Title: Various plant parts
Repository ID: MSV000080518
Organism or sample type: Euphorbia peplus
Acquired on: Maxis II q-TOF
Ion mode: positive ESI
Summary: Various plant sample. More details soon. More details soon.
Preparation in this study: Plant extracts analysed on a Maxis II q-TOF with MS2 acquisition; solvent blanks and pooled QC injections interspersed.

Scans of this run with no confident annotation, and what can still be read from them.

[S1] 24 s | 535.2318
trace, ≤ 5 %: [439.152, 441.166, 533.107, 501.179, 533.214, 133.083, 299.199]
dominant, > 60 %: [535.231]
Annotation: Ion formula probably C26H40KO9+. This ion alone may not settle the call.
Assigned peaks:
- 439.152 C23H28KO6+ loss of C3H12O3
- 441.166 C23H30KO6+ loss of C3H10O3
- 535.231 C26H40KO9+ (precursor)

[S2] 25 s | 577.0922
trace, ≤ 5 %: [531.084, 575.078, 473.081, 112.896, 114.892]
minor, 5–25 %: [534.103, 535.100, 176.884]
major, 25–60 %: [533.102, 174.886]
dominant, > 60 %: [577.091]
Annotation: Ion formula probably C27H22NaO13+.

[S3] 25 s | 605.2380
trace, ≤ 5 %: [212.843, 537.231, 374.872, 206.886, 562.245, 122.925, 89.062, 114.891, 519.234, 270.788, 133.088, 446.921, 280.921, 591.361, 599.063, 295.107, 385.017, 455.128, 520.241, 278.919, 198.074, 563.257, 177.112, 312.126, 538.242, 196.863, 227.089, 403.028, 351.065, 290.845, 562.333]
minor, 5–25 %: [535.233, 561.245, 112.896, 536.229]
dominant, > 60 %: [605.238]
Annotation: The ion is C29H42KO11+. This ion alone may not settle the call.
